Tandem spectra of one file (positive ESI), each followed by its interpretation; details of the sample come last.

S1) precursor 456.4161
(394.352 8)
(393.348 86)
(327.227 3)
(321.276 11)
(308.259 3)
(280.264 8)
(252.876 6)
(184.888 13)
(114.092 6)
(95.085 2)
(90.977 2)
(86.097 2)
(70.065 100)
Candidate ion formulas, none certain: C26H54N3O3+ (56% of fragment height). Small ions: 114.092 C6H12NO+, 70.065 C4H8N+. Retention time: 7.2 min.

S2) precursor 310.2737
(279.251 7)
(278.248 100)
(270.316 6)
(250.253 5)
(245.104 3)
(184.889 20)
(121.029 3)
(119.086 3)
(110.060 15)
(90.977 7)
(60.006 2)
Ion formula probably C19H36NO2+. Estimated probability 0.51. Retention time: 7.3 min.
Assigned peaks: m/z 110.060 C6H8NO+ | m/z 250.253 C17H32N+ loss of C2H4O2 | m/z 278.248 C18H32NO+ loss of CH4O

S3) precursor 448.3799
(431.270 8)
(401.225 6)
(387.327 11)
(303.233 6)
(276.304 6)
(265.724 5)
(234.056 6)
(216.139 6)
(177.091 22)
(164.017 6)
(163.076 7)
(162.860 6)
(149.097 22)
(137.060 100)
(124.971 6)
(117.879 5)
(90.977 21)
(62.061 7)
Candidate ion formulas, none certain: C28H50NO3+ (59% of fragment height). If right, neutral C28H49NO3, [M+H]+. If C28H50NO3+: peaks explained: 387.327 C26H43O2+, 303.233 C20H31O2+, 216.139 C14H18NO+, 177.091 C11H13O2+, 163.076 C10H11O2+, 149.097 C10H13O+, 137.060 C8H9O2+, 62.061 C2H8NO+. Retention time: 7.4 min.

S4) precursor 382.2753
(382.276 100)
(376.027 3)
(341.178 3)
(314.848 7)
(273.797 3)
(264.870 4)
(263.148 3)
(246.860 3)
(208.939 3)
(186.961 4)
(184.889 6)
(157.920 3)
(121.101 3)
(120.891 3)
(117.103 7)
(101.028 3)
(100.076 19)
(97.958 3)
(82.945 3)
Composition C20H41NNaO2S+; not identified further. Another ion of the same compound would help confirm this. Retention time: 7.4 min.

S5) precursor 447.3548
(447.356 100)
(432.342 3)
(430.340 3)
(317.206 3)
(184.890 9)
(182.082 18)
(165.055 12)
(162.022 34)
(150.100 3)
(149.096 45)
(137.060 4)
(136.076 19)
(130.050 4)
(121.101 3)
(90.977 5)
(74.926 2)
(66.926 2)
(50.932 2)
Small ions: 149.096 C10H13O+, 137.060 C8H9O2+, 136.076 C8H10NO+, 130.050 C5H8NO3+, 121.101 C9H13+. Retention time: 7.5 min.

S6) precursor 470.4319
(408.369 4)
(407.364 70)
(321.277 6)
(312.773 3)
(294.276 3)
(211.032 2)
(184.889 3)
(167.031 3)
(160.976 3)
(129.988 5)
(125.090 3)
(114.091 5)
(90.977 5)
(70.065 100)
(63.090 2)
Candidate ion formulas, none certain: C27H56N3O3+ (48% of fragment height). Small ions: 70.065 C4H8N+. Retention time: 7.6 min.

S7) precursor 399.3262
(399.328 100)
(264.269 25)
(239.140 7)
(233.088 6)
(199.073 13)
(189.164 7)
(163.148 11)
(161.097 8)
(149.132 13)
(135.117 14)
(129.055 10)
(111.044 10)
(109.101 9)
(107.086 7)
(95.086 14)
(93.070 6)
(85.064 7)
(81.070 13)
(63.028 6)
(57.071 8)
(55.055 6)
Ion C27H43O2+, likely [M+H]+ of C27H42O2; structure open. Likely class: Steroids and steroid derivatives. A better scan would help confirm this. Estimated probability 0.82. Retention time: 7.6 min.
Assigned peaks: m/z 55.055 C4H7+ | m/z 57.071 C4H9+ | m/z 81.070 C6H9+ | m/z 85.064 C5H9O+ | m/z 93.070 C7H9+ | m/z 95.086 C7H11+ | m/z 107.086 C8H11+ | m/z 109.101 C8H13+ | m/z 111.044 C6H7O2+ | m/z 135.117 C10H15+ | m/z 149.132 C11H17+ | m/z 161.097 C11H13O+ | m/z 163.148 C12H19+ | m/z 189.164 C14H21+ | m/z 399.328 C27H43O2+ (precursor)
Structure candidates for C27H42O2 [M+H]+, most likely first: 3-oxocholest-4-en-26-al, CC(C=O)CCCC(C)C1CCC2C3CCC4=CC(=O)CCC4(C)C3CCC12C: 14% | C=CC(C)(C)C(O)C(C)C1CCC2C3CCC4=CC(=O)CCC4(C)C3CCC12C: 3% | CC(C)CCCC1(C2CCC3C4CCC5=CC(=O)CCC5(C)C4CCC32C)CO1: 3% | something else: 80%

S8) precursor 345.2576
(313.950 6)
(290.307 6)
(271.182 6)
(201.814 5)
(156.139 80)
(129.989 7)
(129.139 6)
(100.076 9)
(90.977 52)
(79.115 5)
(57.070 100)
Small ions: 156.139 C9H18NO+, 129.139 C7H17N2+, 100.076 C5H10NO+, 57.070 C4H9+. Retention time: 7.6 min.

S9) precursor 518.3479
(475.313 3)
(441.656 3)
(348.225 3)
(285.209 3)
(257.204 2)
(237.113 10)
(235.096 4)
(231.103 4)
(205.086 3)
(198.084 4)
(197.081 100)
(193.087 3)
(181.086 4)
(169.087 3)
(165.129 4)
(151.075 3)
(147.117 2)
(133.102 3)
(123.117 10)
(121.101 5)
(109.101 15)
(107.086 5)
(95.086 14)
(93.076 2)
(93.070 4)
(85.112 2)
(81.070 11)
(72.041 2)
Ion C30H48NO6+, likely [M+NH4]+ of C30H44O6; structure open. Estimated probability 0.83. Retention time: 7.7 min.
Assigned peaks: m/z 81.070 C6H9+ | m/z 93.070 C7H9+ | m/z 95.086 C7H11+ | m/z 107.086 C8H11+ | m/z 109.101 C8H13+ | m/z 121.101 C9H13+ | m/z 123.117 C9H15+ | m/z 181.086 C10H13O3+ | m/z 197.081 C10H13O4+ | m/z 235.096 C13H15O4+ | m/z 237.113 C13H17O4+

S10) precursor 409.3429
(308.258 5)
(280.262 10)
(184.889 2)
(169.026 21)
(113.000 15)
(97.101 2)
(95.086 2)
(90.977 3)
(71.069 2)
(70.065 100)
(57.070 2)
Ion formula probably C24H45N2O3+. Estimated probability 0.68. Retention time: 7.7 min.
Assigned peaks: m/z 70.065 C4H8N+ | m/z 308.258 C19H34NO2+

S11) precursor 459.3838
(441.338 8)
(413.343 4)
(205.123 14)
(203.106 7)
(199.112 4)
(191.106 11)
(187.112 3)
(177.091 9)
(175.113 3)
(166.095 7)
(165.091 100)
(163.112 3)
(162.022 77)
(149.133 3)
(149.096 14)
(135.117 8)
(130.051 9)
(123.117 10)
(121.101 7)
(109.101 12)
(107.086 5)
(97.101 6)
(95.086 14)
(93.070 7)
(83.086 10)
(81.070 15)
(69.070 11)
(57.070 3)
Ion C30H51O3+, likely [M+H]+ of C30H50O3; structure open. Estimated probability 0.82. Retention time: 7.8 min.
Assigned peaks: m/z 69.070 C5H9+ | m/z 81.070 C6H9+ | m/z 83.086 C6H11+ | m/z 93.070 C7H9+ | m/z 95.086 C7H11+ | m/z 97.101 C7H13+ | m/z 107.086 C8H11+ | m/z 109.101 C8H13+ | m/z 121.101 C9H13+ | m/z 123.117 C9H15+ | m/z 135.117 C10H15+ | m/z 149.096 C10H13O+ | m/z 165.091 C10H13O2+ | m/z 177.091 C11H13O2+ | m/z 191.106 C12H15O2+ | m/z 203.106 C13H15O2+ | m/z 205.123 C13H17O2+
Structure candidates for C30H50O3 [M+H]+, most likely first: CC(=O)C(C)CCCC(C)CCCC(C)CCCC1(C)CCc2c(C)c(O)c(C)c(C)c2O1: 12% | something else: 88%

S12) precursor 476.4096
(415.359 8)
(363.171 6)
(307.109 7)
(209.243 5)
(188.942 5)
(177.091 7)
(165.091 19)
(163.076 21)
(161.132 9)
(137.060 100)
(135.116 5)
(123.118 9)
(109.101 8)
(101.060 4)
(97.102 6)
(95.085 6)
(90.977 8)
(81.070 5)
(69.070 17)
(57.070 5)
Ion formula probably C30H54NO3+. Estimated probability 0.76. Retention time: 7.8 min.
Assigned peaks: m/z 57.070 C4H9+ | m/z 69.070 C5H9+ | m/z 81.070 C6H9+ | m/z 95.085 C7H11+ | m/z 97.102 C7H13+ | m/z 101.060 C5H9O2+ | m/z 109.101 C8H13+ | m/z 123.118 C9H15+ | m/z 135.116 C10H15+ | m/z 137.060 C8H9O2+ | m/z 161.132 C12H17+ | m/z 163.076 C10H11O2+ | m/z 165.091 C10H13O2+ | m/z 177.091 C11H13O2+ | m/z 415.359 C28H47O2+ loss of C2H7NO

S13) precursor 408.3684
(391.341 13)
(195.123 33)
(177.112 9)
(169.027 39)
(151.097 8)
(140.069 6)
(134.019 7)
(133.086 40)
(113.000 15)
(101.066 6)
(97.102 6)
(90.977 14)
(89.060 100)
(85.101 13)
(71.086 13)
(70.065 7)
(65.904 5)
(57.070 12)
Ion formula probably C22H50NO5+. Estimated probability 0.66. Retention time: 7.9 min.
Assigned peaks: m/z 57.070 C4H9+ | m/z 71.086 C5H11+ | m/z 85.101 C6H13+ | m/z 97.102 C7H13+ | m/z 151.097 C6H15O4+ | m/z 195.123 C8H19O5+ | m/z 391.341 C22H47O5+ loss of NH3
Structure candidates for C22H46O5 [M+NH4]+, most likely first: 2-[2-[2-(2-tetradecoxyethoxy)ethoxy]ethoxy]ethanol, CCCCCCCCCCCCCCOCCOCCOCCOCCO: 28% | CCCCCCCCCCCCC(C)OCCOCCOCCOCCO (in silico): 3% | something else: 69%

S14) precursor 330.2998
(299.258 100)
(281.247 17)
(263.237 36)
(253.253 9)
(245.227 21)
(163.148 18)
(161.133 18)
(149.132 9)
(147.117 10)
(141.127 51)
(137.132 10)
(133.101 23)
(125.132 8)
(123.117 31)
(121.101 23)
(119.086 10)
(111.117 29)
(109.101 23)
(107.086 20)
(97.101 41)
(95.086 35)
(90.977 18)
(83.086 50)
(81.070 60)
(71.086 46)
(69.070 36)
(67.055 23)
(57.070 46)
Ion C19H40NO3+, likely [M+NH4]+ of C19H36O3; structure open. Estimated probability 0.88. Retention time: 8.1 min.
Assigned peaks: m/z 57.070 C4H9+ | m/z 67.055 C5H7+ | m/z 69.070 C5H9+ | m/z 71.086 C5H11+ | m/z 81.070 C6H9+ | m/z 83.086 C6H11+ | m/z 95.086 C7H11+ | m/z 97.101 C7H13+ | m/z 107.086 C8H11+ | m/z 109.101 C8H13+ | m/z 111.117 C8H15+ | m/z 119.086 C9H11+ | m/z 121.101 C9H13+ | m/z 123.117 C9H15+ | m/z 125.132 C9H17+ | m/z 133.101 C10H13+ | m/z 137.132 C10H17+ | m/z 141.127 C9H17O+ | m/z 147.117 C11H15+ | m/z 149.132 C11H17+ | m/z 161.133 C12H17+ | m/z 163.148 C12H19+ | m/z 245.227 C18H29+ loss of CH11NO3 | m/z 253.253 C17H33O+ loss of C2H7NO2 | m/z 263.237 C18H31O+ loss of CH9NO2 | m/z 281.247 C18H33O2+ loss of CH7NO | m/z 299.258 C18H35O3+ loss of CH5N

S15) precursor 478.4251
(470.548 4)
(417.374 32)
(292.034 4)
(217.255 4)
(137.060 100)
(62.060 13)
Ion formula probably C30H56NO3+. Estimated probability 0.77. Retention time: 8.9 min.
Assigned peaks: m/z 62.060 C2H8NO+ | m/z 137.060 C8H9O2+ | m/z 417.374 C28H49O2+ loss of C2H7NO

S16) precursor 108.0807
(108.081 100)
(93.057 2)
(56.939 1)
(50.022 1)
Ion C7H10N+, likely [M+H]+ of C7H9N; structure open. Retention time: 9.3 min.
